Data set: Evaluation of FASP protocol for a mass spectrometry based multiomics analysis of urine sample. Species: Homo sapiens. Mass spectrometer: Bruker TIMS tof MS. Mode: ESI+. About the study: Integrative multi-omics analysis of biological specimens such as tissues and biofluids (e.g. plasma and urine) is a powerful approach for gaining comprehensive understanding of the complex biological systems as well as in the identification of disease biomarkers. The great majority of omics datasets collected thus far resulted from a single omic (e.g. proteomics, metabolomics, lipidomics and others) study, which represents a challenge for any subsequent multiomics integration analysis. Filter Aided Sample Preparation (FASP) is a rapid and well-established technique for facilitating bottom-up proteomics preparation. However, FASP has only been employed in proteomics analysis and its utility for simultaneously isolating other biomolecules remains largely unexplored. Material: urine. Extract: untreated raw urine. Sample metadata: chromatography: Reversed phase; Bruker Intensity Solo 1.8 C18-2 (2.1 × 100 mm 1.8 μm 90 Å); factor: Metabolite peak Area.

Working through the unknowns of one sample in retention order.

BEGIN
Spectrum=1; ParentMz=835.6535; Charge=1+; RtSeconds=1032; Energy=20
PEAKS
79.055 ... 11 C6H7+
146.980 ... 13
184.070 ... 100
423.164 ... 10
650.507 ... 10
650.577 ... 24
651.518 ... 21
651.581 ... 36
652.589 ... 59
653.595 ... 40
654.607 ... 12
655.548 ... 17
725.549 ... 10
767.523 ... 12
775.580 ... 18
776.578 ... 28
777.584 ... 10
780.542 ... 12
808.568 ... 10
833.575 ... 22
833.632 ... 20
835.655 ... 77 C47H93N2NaO6P+ (precursor)
END
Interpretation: Tentative composition C47H93N2NaO6P+. A better scan would help confirm this. Confidence 0.71.

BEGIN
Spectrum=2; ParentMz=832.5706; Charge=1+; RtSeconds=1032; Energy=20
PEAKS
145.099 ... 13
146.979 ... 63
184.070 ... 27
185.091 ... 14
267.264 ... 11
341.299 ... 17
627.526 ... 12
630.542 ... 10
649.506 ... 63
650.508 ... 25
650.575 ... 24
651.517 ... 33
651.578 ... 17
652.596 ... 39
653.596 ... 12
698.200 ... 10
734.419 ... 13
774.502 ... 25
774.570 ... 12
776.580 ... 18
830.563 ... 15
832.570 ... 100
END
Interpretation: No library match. Formula: undetermined.

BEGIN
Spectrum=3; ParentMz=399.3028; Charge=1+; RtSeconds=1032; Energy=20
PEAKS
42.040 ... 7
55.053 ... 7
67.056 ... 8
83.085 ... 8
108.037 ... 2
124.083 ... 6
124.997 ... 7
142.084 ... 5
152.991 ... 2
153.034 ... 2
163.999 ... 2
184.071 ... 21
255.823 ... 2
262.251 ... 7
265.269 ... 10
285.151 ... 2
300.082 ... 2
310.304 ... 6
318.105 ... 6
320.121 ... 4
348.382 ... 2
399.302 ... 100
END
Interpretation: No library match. Formula: undetermined. Low-mass fragments fit 83.085 C6H11+, 55.053 C4H7+.

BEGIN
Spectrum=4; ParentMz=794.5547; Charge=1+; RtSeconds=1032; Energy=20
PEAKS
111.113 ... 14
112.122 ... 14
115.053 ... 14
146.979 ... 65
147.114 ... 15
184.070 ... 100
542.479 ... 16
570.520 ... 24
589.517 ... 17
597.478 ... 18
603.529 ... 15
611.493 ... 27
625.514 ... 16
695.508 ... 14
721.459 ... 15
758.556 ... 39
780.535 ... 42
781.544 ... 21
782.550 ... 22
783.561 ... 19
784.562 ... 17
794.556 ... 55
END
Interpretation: Tentative composition C43H82NNaO8P+. Another ion of the same compound would help confirm this. Confidence 0.55. The spectrum may be mixed.

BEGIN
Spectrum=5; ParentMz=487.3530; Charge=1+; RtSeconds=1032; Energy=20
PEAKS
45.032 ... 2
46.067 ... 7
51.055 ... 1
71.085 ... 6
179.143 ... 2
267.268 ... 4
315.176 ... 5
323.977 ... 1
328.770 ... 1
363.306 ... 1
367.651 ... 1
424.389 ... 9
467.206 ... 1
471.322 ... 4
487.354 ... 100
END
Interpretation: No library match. Formula: undetermined. Low-mass fragments fit 71.085 C5H11+, 46.067 C2H8N+, 45.032 C2H5O+.

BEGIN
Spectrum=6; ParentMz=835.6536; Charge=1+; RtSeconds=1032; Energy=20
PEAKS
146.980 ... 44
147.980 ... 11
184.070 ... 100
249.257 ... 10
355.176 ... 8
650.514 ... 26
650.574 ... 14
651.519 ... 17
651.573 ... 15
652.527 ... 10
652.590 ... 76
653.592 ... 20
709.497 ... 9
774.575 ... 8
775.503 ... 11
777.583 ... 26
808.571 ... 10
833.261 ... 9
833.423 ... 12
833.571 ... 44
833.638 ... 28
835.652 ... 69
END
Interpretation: Tentative composition C47H93N2NaO6P+. A better scan would help confirm this.

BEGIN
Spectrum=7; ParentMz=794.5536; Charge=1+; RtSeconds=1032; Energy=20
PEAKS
124.998 ... 10
129.125 ... 9
146.980 ... 22 C2H5NaO4P+
148.923 ... 9
184.071 ... 100
185.068 ... 8
542.488 ... 12
568.500 ... 10
575.497 ... 10
597.481 ... 9
613.571 ... 10
625.506 ... 10
642.358 ... 8
737.536 ... 9
753.581 ... 13
776.580 ... 11
780.542 ... 26 C42H80NNaO8P+ (CH2 lost)
781.543 ... 19
782.553 ... 28
783.553 ... 10
792.580 ... 12
794.555 ... 36 C43H82NNaO8P+ (precursor)
END
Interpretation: Tentative composition C43H82NNaO8P+. Another ion of the same compound would help confirm this. Confidence 0.60. The spectrum may be mixed.

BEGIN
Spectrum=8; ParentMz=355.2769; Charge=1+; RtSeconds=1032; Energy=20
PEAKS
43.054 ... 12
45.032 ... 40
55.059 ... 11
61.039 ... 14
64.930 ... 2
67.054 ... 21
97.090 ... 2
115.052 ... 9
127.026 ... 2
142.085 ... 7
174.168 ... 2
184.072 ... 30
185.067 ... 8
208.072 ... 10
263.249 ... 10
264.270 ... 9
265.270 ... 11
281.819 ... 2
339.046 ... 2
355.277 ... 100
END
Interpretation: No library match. Formula: undetermined. Low-mass fragments fit 45.032 C2H5O+, 43.054 C3H7+.

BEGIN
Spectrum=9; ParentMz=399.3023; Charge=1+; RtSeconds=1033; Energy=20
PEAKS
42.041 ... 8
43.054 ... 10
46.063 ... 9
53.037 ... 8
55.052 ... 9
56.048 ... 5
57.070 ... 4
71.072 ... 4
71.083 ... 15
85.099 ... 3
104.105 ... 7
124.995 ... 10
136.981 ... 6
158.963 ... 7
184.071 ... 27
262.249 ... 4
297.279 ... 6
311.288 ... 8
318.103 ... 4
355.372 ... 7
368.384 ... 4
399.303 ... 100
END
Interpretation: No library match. Formula: undetermined. Low-mass fragments fit 104.105 C5H14NO+, 85.099 C6H13+, 71.083 C5H11+, 57.070 C4H9+, 56.048 C3H6N+, 46.063 C2H8N+, 43.054 C3H7+. Possible markers: 104.105 (choline).

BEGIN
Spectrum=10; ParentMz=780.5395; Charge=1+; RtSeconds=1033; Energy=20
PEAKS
55.054 ... 4
56.900 ... 4
86.097 ... 6 C5H12N+
109.098 ... 4
146.980 ... 68
147.982 ... 4
184.070 ... 100
465.229 ... 4
468.233 ... 5
504.334 ... 5 C24H52NNaO6P+
559.559 ... 4
575.493 ... 9
576.496 ... 5
577.508 ... 13
578.513 ... 8
597.478 ... 26
598.477 ... 10
599.491 ... 24
600.495 ... 4
721.468 ... 10 C39H71NaO8P+ (C3H9N lost)
722.467 ... 7 C38H70NNaO8P+ (C4H10 lost)
780.539 ... 89 C42H80NNaO8P+ (precursor)
END
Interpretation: The ion is C42H80NNaO8P+. Class: Glycerophospholipids. A better scan would help confirm this. Confidence 0.94.

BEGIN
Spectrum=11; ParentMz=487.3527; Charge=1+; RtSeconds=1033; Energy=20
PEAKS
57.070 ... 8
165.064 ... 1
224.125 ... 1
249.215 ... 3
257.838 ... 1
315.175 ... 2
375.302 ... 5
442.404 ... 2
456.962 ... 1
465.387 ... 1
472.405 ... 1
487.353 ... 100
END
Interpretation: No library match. Candidate ion formulas, none certain: C26H51N2O4S+ (66% of fragment height). Low-mass fragments fit 57.070 C4H9+.

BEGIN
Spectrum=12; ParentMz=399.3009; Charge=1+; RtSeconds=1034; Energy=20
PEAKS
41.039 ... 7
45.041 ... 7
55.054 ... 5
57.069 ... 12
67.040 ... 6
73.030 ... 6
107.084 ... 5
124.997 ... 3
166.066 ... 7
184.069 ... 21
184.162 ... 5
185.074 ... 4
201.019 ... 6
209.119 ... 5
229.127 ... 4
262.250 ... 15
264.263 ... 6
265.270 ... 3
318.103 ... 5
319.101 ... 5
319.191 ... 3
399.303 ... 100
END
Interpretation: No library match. Formula: undetermined. Low-mass fragments fit 73.030 C3H5O2+, 57.069 C4H9+, 55.054 C4H7+, 41.039 C3H5+.

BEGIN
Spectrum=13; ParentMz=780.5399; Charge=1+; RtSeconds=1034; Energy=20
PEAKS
146.980 ... 76 C2H5NaO4P+
184.070 ... 98
266.253 ... 5
309.270 ... 4
441.233 ... 6
465.218 ... 5
467.255 ... 5
575.494 ... 13
576.500 ... 6
577.510 ... 13
578.516 ... 6
596.529 ... 10
597.474 ... 17
598.483 ... 14
598.550 ... 5
599.491 ... 14
721.469 ... 10 C39H71NaO8P+ (C3H9N lost)
722.474 ... 5
723.479 ... 8
725.553 ... 5 C42H78O7P+ (H2NNaO lost)
758.552 ... 6
780.539 ... 100 C42H80NNaO8P+ (precursor)
END
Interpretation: Tentative composition C42H80NNaO8P+. Class: Glycerophospholipids. Confidence 0.62.

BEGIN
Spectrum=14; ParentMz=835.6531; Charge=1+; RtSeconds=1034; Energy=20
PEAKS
86.094 ... 22 C5H12N+
109.100 ... 22
135.082 ... 13
146.979 ... 33
184.069 ... 64
628.592 ... 16
631.616 ... 20
650.515 ... 19
650.570 ... 45
651.522 ... 31
651.577 ... 21
652.592 ... 100
653.593 ... 44
722.570 ... 17
776.587 ... 46 C44H84NNaO6P+ (C3H9N lost)
777.580 ... 15 C43H83N2NaO6P+ (C4H10 lost)
778.597 ... 19 C44H86NNaO6P+ (C3H7N lost)
818.518 ... 14
833.490 ... 16
833.569 ... 29
833.636 ... 42
835.655 ... 69 C47H93N2NaO6P+ (precursor)
END
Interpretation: Tentative composition C47H93N2NaO6P+. A better scan would help confirm this. Confidence 0.70.

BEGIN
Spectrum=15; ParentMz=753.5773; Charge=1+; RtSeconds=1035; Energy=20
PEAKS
146.981 ... 56
184.070 ... 74
226.946 ... 10
440.212 ... 10
530.520 ... 20 C34H69NNaO+
568.498 ... 29
569.491 ... 21
570.515 ... 33
571.464 ... 15
571.517 ... 34
573.530 ... 13
612.531 ... 10
613.504 ... 11
661.557 ... 13
694.504 ... 22 C38H74NNaO6P+ (C3H9N lost)
725.540 ... 18
740.548 ... 10
743.028 ... 11
751.485 ... 11
751.502 ... 10
751.561 ... 39
753.578 ... 100 C41H83N2NaO6P+ (precursor)
END
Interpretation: Tentative composition C41H83N2NaO6P+. Another ion of the same compound would help confirm this. Confidence 0.51.

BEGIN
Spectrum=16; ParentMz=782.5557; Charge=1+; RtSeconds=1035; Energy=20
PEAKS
67.053 ... 3
86.095 ... 6 C5H12N+
124.997 ... 3
146.979 ... 23
163.145 ... 3
184.071 ... 100 C5H15NO4P+
185.073 ... 2
247.239 ... 3
465.230 ... 2
575.495 ... 6
576.498 ... 4
577.511 ... 9
597.473 ... 7
598.478 ... 6
599.494 ... 5
600.495 ... 3
721.465 ... 5
722.474 ... 3
723.486 ... 4 C41H72O8P+ (C3H9N lost)
759.568 ... 2
780.541 ... 33
782.555 ... 48
END
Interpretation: Tentative composition C44H81NO8P+. Class: Glycerophospholipids. Confidence 0.70.

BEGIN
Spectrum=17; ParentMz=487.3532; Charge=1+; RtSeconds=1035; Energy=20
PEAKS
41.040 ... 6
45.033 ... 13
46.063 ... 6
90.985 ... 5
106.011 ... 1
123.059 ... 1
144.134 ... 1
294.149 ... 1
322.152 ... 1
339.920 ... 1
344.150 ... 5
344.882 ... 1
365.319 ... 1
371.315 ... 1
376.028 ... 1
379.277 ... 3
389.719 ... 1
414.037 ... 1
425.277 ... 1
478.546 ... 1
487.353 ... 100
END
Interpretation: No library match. Candidate ion formulas, none certain: C26H51N2O4S+ (61% of fragment height). Low-mass fragments fit 46.063 C2H8N+, 45.033 C2H5O+, 41.040 C3H5+.

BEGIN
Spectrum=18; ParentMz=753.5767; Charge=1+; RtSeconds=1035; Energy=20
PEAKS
57.069 ... 12 C4H9+
146.979 ... 20
184.072 ... 64
185.114 ... 9
265.959 ... 9
424.066 ... 9
464.383 ... 9 C25H55NO4P+
542.487 ... 18 C34H65NNaO2+
568.500 ... 23
569.505 ... 19
570.508 ... 66
571.514 ... 33
692.498 ... 10
693.485 ... 10
694.507 ... 13 C38H74NNaO6P+ (C3H9N lost)
695.512 ... 8 C37H73N2NaO6P+ (C4H10 lost)
726.547 ... 15
749.489 ... 9
751.534 ... 12
751.561 ... 31
751.698 ... 10
753.577 ... 100 C41H83N2NaO6P+ (precursor)
END
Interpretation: Tentative composition C41H83N2NaO6P+. Another ion of the same compound would help confirm this. Confidence 0.78.

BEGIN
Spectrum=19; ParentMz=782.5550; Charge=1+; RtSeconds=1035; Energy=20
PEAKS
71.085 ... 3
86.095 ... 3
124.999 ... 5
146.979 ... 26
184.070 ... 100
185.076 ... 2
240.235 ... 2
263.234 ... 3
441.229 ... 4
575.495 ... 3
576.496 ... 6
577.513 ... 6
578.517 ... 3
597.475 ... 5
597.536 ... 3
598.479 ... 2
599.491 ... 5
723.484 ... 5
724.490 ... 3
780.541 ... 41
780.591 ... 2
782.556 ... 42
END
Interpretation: Tentative composition C42H80NNaO8P+. What was isolated is the M+2 isotope of that ion. Confidence 0.75.

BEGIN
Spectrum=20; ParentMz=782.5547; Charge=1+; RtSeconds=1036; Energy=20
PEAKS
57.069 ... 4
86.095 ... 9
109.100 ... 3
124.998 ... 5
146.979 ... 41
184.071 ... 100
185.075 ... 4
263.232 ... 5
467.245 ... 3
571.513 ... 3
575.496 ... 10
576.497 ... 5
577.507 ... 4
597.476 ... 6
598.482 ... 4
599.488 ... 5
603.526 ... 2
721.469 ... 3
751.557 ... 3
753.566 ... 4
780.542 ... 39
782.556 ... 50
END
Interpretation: Tentative composition C42H80NNaO8P+. What was isolated is the M+2 isotope of that ion. Confidence 0.75.

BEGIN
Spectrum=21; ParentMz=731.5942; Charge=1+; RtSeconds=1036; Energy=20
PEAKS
124.997 ... 5 C4HN2O3+
184.070 ... 100 C5H15NO4P+
185.075 ... 4
273.177 ... 1
365.221 ... 3
377.015 ... 1
713.580 ... 1
729.579 ... 8
731.593 ... 16
END
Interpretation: Tentative composition C41H84N2O6P+. A better scan would help confirm this. Confidence 0.85.

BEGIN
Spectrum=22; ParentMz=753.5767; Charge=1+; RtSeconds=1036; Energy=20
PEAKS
83.047 ... 12 C3H8NaO+
86.096 ... 13 C5H12N+
119.082 ... 15
146.981 ... 21
168.958 ... 19
184.069 ... 63
220.208 ... 12
542.480 ... 13
549.516 ... 10
568.499 ... 25
569.499 ... 31
570.513 ... 82
571.518 ... 24
574.543 ... 10
586.528 ... 10
600.297 ... 12
693.477 ... 14
694.514 ... 12 C38H74NNaO6P+ (C3H9N lost)
725.538 ... 16
751.560 ... 37
751.659 ... 17
753.576 ... 100 C41H83N2NaO6P+ (precursor)
END
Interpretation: Likely the lipid SM 36:1;O2 (C41H83N2O6P, [M+Na]+). Another ion of the same compound would help confirm this. Confidence 0.74.
